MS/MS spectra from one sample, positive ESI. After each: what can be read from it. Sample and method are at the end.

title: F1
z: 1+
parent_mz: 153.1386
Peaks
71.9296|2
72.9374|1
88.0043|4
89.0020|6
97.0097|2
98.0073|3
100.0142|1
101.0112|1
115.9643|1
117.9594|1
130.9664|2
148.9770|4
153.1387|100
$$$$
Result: Best ion formula, uncertain: C9H17N2+. Another ion of the same compound would help confirm this. RT 915 s.

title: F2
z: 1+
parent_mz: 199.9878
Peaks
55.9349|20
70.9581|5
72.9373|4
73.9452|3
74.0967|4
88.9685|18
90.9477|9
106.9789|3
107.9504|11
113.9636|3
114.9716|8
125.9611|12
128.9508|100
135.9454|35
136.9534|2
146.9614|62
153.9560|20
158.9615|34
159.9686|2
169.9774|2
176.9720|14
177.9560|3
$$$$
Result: Likely inorganic or metal-containing ion. RT 915 s.

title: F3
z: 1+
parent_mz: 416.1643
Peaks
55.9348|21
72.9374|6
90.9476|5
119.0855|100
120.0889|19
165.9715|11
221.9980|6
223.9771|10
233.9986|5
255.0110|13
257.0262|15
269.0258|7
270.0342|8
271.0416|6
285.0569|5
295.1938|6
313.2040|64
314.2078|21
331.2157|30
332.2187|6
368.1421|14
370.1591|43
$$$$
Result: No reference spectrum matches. Formula: undetermined. Mass differences fit CH2O2 to 370.1591. By mass alone: 119.0855 C9H11+. RT 916 s.

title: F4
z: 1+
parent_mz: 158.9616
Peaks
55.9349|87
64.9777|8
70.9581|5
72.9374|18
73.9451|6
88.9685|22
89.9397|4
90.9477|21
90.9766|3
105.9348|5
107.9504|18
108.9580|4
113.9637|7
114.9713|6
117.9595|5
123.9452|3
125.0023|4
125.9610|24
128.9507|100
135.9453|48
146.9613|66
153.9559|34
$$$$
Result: Likely inorganic or metal-containing ion. RT 916 s.

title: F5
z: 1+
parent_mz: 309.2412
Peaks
59.0497|14 [C3H7O+]
67.0548|20 [C5H7+]
69.0701|27 [C5H9+]
79.0546|21 [C6H7+]
81.0701|32 [C6H9+]
93.0698|33 [C7H9+]
95.0491|28 [C6H7O+]
97.1015|15 [C7H13+]
105.0701|14 [C8H9+]
107.0855|28 [C8H11+]
109.1014|16 [C8H13+]
121.1015|14 [C9H13+]
125.0964|21 [C8H13O+]
133.1013|23 [C10H13+]
135.1175|16 [C10H15+]
147.1170|18 [C11H15+]
149.1328|16 [C11H17+]
151.1116|44 [C10H15O+]
161.1323|24 [C12H17+]
203.1279|14
253.1219|26
277.2159|100 [C18H29O2+ (CH4O lost)]
$$$$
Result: Likely the lipid FA 18:3;O methyl ester (C19H32O3, [M+H]+). RT 917 s.

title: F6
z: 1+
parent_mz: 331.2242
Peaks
57.0705|11 [C4H9+]
69.0704|2 [C5H9+]
71.0860|9 [C5H11+]
81.0700|2 [C6H9+]
85.1014|4 [C6H13+]
91.0543|4 [C7H7+]
95.0857|4 [C7H11+]
109.1014|2 [C8H13+]
124.0871|2
149.0595|3 [C9H9O2+]
302.1815|2
308.8687|3
313.2746|11
331.2249|100 [precursor]
$$$$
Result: Best ion formula, uncertain: C19H32NaO3+. RT 918 s.

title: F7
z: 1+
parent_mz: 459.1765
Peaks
69.0725|5
80.9552|5
119.0854|36 [C9H11+]
142.0690|5
156.2033|6
198.2420|7
237.9967|5
281.0778|22 [C15H14NaO4+]
283.1705|6 [C19H23O2+]
296.1021|9 [C16H17NaO4+•]
297.1076|7
459.1779|100 [precursor]
$$$$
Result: Tentatively Isochapelieric acid methyl ester, COC(=O)CC(c1ccccc1)c1c2c(c(O)c3c1OC(C)C(C)C3=O)C=CC(C)(C)O2 (C26H28O6, [M+Na]+). RT 918 s.
Chance of each structure for C26H28O6 [M+Na]+: Isochapelieric acid methyl ester, COC(=O)CC(c1ccccc1)c1c2c(c(O)c3c1OC(C)C(C)C3=O)C=CC(C)(C)O2: 0.63 | none of these: 0.37

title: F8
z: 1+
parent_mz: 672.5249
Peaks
57.0704|28 [C4H9+]
71.0859|28 [C5H11+]
73.0651|5 [C4H9O+]
83.0861|2
85.1014|21 [C6H13+]
87.0441|9 [C4H7O2+]
89.0597|100 [C4H9O2+]
97.1014|3
117.0911|9 [C6H13O2+]
128.0698|2
133.0859|46 [C6H13O3+]
141.1644|2
177.1122|11 [C8H17O4+]
221.1382|3
341.8303|2
413.1965|2
$$$$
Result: [M+NH4]+ of C34H70O11; a weak lead is CCCCCCCCCCCCCCOCCOCCOCCOCCOCCOCCOCCOCCOCCOCCO or something close to it. Class: Organooxygen compounds. RT 918 s.
Chance of each structure for C34H70O11 [M+NH4]+: CCCCCCCCCCCCCCOCCOCCOCCOCCOCCOCCOCCOCCOCCOCCO: 0.60 | none of these: 0.40

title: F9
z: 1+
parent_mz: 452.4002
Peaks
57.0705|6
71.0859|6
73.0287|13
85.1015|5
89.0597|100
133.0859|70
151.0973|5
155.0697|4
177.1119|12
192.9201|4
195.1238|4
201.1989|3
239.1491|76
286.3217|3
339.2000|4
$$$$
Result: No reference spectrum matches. Formula: undetermined. By mass alone: 133.0859 C6H13O3+, 89.0597 C4H9O2+, 73.0287 C3H5O2+, 71.0859 C5H11+, 57.0705 C4H9+. Possible markers: 133.0859 (polyethylene glycol unit), 89.0597 (polyethylene glycol unit). RT 919 s.

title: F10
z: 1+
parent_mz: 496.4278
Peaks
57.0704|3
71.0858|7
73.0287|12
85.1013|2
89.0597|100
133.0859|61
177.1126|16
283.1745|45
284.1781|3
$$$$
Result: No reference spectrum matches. Formula: undetermined. By mass alone: 133.0859 C6H13O3+, 89.0597 C4H9O2+, 73.0287 C3H5O2+, 71.0858 C5H11+. Possible markers: 133.0859 (polyethylene glycol unit), 89.0597 (polyethylene glycol unit). RT 920 s.

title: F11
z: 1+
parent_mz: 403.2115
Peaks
287.1272|54 [C17H19O4+]
288.1306|4
329.1744|100 [C20H25O4+ (C3H6O2 lost)]
330.1779|11
371.1854|55 [C22H27O5+ (CH4O lost)]
372.1883|8
403.2121|6 [precursor]
$$$$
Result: [M+H]+ of C23H30O6; a weak lead is CCCC(CC(=O)OC)c1c2c(c(O)c3c1OC(C)C(C)C3=O)C=CC(C)(C)O2 or something close to it. Class: Benzopyrans. RT 921 s.
Chance of each structure for C23H30O6 [M+H]+: CCCC(CC(=O)OC)c1c2c(c(O)c3c1OC(C)C(C)C3=O)C=CC(C)(C)O2: 0.36 | CCCC(CC(=O)OC)c1c(O)c2c(c3c1OC(C)(C)C=C3)OC(C)C(C)C2=O: 0.27 | none of these: 0.37

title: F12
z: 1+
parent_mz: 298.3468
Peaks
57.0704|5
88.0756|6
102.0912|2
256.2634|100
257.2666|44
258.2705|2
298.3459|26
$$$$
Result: Best ion formula, uncertain: C20H44N+. Much of the strong signal is not assigned to this ion. RT 921 s.

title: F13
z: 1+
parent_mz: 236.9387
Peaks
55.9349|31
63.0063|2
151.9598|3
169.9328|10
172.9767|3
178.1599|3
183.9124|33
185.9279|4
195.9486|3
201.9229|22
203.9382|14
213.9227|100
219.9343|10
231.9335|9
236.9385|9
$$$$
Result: Likely inorganic or metal-containing ion. RT 922 s.

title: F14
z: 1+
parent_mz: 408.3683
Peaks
57.0703|7 [C4H9+]
71.0857|5 [C5H11+]
80.9484|4
89.0597|98
107.0701|4
133.0858|45
151.0963|5 [C6H15O4+]
177.1128|5
184.0734|17
195.1226|100 [C8H19O5+]
221.7517|4
242.9892|4
264.2690|6
286.9357|3
335.7081|3
$$$$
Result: [M+NH4]+ of C22H46O5; a weak lead is 2-[2-[2-(2-tetradecoxyethoxy)ethoxy]ethoxy]ethanol, CCCCCCCCCCCCCCOCCOCCOCCOCCO or something close to it. RT 922 s.
Chance of each structure for C22H46O5 [M+NH4]+: 2-[2-[2-(2-tetradecoxyethoxy)ethoxy]ethoxy]ethanol, CCCCCCCCCCCCCCOCCOCCOCCOCCO: 0.63 | none of these: 0.37

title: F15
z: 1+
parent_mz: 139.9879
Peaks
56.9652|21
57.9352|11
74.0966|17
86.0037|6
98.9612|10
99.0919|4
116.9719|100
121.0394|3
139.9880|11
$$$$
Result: Probably not a sample metabolite as such: nickel adduct ion, NiC4H6N2+. RT 922 s.

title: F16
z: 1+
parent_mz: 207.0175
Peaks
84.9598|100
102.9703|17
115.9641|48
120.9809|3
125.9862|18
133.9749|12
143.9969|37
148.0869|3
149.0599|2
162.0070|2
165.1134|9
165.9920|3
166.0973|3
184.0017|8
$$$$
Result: Likely inorganic or metal-containing ion. RT 922 s.

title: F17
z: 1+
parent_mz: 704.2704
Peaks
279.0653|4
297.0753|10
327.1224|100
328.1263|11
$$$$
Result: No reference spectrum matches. Ranked ion formulas (unconfirmed): C38H42NO12+ (score 0.44, explains 91%). RT 923 s.

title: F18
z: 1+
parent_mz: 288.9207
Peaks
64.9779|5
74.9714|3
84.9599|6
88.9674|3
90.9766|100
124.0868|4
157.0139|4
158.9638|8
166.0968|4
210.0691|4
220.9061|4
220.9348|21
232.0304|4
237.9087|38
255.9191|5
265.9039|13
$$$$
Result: Likely inorganic or metal-containing ion. RT 924 s.

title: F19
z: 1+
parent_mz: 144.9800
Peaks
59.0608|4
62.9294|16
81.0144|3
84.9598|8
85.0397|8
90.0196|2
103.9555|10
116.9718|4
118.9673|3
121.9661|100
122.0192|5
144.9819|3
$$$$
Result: Likely inorganic or metal-containing ion. This scan alone may not settle the call. RT 925 s.

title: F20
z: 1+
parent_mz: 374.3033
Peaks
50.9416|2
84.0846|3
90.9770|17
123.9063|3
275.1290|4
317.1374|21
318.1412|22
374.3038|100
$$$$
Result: Ion formula C22H41NNaO2+; adduct and structure open. Another ion of the same compound would help confirm this. RT 927 s.

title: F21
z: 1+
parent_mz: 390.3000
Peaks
57.0704|4
71.0857|6 [C5H11+]
81.0702|3
120.0808|100 [C8H10N+]
121.0844|4
149.0234|17 [C8H5O3+]
166.0863|79 [C9H12NO2+]
167.0901|4
$$$$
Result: [M+H]+ of C24H39NO3; probably Phe-C15:0, CCCCCCCCCCCCCCC(=O)NC(Cc1ccccc1)C(=O)O or a near isomer. RT 928 s.
Chance of each structure for C24H39NO3 [M+H]+: Phe-C15:0, CCCCCCCCCCCCCCC(=O)NC(Cc1ccccc1)C(=O)O: 0.29 | none of these: 0.71

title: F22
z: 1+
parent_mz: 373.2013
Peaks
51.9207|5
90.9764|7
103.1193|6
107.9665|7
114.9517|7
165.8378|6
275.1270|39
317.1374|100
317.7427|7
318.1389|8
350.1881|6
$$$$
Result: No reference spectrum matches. Ranked ion formulas (unconfirmed): C22H29O5+ (score 0.54, explains 42%). Under C22H29O5+: assigned ions: 317.1374 C18H21O5+, 275.1270 C16H19O4+. RT 930 s.

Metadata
Instrument: Q-Exactive plus
Preparation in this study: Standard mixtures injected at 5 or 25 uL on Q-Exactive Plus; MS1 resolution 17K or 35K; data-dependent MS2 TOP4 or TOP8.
Dose: concentration level 1
Material: NIH standard mixture
Method: MS1 resolution 17K, TOP8
Run type: standard
Dataset: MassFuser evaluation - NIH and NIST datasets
